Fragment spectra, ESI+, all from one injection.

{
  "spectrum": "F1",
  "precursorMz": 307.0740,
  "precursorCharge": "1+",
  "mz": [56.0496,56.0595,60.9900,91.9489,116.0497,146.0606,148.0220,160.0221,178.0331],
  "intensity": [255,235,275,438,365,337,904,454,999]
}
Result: Ion formula probably C14H15N2O4S+. This scan alone may not settle the call. Retention 2.6 min. CE 53.
Peak formulas, by exact mass: 56.0496 C3H6N+ | 116.0497 C8H6N+ | 146.0606 C9H8NO+ | 148.0220 C8H6NS+ | 160.0221 C9H6NS+ | 178.0331 C9H8NOS+

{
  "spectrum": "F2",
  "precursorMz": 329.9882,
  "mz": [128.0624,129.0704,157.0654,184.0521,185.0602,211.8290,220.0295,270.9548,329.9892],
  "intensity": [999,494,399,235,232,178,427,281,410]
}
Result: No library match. Formula candidates: C13H14BrClNO2+, score 0.68; C12H14BrNO3P+, score 0.14. Top candidate: [M+H]+ of C13H13BrClNO2. Under C13H14BrClNO2+: peaks explained: 184.0521 C9H11ClNO+, 157.0654 C11H9O+, 129.0704 C10H9+. Retention 2.6 min. CE 53.

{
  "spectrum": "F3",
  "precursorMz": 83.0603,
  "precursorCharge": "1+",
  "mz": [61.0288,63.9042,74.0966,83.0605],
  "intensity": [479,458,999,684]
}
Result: Ion formula probably C4H7N2+. Some main peaks are unassigned, so the spectrum may be mixed. Retention 2.6 min. CE 53.

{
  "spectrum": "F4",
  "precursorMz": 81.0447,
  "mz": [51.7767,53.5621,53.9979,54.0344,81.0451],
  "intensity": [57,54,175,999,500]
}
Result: Likely formula C4H4N2 ([M+H]+, ion C4H5N2+). Retention 2.6 min. CE 53.
Peak formulas, by exact mass: 54.0344 C3H4N+ loss of HCN | 81.0451 C4H5N2+ precursor
Possible structures for C4H4N2 [M+H]+ (probability): Pyrimidine, c1cncnc1 0.29 | Pyridazine, c1ccnnc1 0.07 | Pyrazine, c1cnccn1 0.07 | something else 0.57

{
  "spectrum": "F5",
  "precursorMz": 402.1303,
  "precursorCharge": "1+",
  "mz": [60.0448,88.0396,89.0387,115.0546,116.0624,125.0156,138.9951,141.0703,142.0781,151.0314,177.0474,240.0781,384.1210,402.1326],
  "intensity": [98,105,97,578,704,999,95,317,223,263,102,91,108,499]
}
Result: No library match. Formula candidates: C17H25NO8P+, score 0.67; C18H25ClNO7+, score 0.32. Top candidate: [M+H]+ of C17H24NO8P. Under C17H25NO8P+: fragment formulas: 384.1210 C17H23NO7P+, 141.0703 C11H9+, 115.0546 C9H7+, 89.0387 C7H5+, 88.0396 C3H6NO2+, 60.0448 C2H6NO+. Precursor loses H2O to 384.1210. Retention 2.6 min. CE 53.

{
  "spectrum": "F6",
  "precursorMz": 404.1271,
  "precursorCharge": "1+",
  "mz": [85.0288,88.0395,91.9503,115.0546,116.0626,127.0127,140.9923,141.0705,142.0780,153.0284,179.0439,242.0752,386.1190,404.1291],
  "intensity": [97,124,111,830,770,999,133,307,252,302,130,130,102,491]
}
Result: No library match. No confident formula. Precursor loses H2O to 386.1190, C6H10O5 to 242.0752. Retention 2.6 min. CE 53.

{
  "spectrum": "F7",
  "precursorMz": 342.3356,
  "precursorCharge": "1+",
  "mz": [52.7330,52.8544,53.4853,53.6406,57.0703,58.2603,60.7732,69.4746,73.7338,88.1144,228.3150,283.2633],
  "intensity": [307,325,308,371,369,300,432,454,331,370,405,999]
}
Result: Composition C21H44NO2+; not identified further. Some main peaks are unassigned, so the spectrum may be mixed. Retention 2.6 min. CE 53.

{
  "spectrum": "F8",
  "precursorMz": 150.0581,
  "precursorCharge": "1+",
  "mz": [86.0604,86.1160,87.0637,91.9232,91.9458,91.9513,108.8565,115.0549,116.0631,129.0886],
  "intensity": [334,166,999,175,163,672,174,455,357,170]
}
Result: Ion formula probably C5H12NO2S+. Some main peaks are unassigned, so the spectrum may be mixed. Retention 2.6 min. CE 53.

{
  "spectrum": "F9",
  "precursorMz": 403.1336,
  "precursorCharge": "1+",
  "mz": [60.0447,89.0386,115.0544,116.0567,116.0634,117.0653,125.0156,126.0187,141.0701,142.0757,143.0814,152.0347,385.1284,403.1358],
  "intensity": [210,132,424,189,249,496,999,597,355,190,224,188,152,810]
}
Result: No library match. No confident formula. Retention 2.7 min. CE 53.

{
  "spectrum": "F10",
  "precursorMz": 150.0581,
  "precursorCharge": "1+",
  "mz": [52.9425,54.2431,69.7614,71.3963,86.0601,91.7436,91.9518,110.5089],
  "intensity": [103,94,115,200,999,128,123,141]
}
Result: Likely formula C5H11NO2S ([M+H]+, ion C5H12NO2S+). Retention 2.7 min. CE 53.
Peak formulas, by exact mass: 86.0601 C4H8NO+ loss of CH4OS

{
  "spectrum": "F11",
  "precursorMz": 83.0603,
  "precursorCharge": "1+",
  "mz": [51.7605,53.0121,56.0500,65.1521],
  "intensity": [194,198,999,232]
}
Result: Likely formula C4H6N2 ([M+H]+, ion C4H7N2+). This scan alone may not settle the call. Retention 2.7 min. CE 53.
Peak formulas, by exact mass: 56.0500 C3H6N+ loss of HCN
Possible structures for C4H6N2 [M+H]+ (probability): Fomepizole, Cc1cn[nH]c1 0.34 | 4-methylimidazole, Cc1cnc[nH]1 0.06 | something else 0.60

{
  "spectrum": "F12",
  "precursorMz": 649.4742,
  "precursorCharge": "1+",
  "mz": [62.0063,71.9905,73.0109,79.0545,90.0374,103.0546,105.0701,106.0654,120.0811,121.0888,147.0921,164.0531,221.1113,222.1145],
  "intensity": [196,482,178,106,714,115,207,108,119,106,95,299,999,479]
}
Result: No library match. No confident formula. Retention 2.7 min. CE 53.

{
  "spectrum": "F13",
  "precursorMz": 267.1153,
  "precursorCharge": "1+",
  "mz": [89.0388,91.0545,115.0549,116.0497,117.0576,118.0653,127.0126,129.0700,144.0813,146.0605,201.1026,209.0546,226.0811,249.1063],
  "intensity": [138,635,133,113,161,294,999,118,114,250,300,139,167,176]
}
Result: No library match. No confident formula. Precursor loses H2O to 249.1063. Retention 2.7 min. CE 53.

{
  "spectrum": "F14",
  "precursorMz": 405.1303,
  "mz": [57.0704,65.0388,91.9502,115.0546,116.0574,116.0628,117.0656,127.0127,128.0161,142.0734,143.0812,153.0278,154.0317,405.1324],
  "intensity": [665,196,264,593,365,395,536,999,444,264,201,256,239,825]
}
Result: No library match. No confident formula. Retention 2.7 min. CE 53.

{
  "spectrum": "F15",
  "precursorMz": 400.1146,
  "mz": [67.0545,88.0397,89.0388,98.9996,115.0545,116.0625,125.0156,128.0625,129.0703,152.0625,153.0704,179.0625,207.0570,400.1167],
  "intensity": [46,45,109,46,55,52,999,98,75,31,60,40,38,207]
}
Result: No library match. Formula candidates: C17H23NO8P+, score 0.58. Under C17H23NO8P+: main product ions: 153.0704 C12H9+, 129.0703 C10H9+, 115.0545 C9H7+, 89.0388 C7H5+, 67.0545 C5H7+. Retention 2.7 min. CE 53.

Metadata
Organism: Rattus norvegicus
MS platform: Thermo Q Exactive Orbitrap
Health: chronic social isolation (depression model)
Material: serum
Time: 3 weeks treatment
Treatment: vehicle (saline)
Sample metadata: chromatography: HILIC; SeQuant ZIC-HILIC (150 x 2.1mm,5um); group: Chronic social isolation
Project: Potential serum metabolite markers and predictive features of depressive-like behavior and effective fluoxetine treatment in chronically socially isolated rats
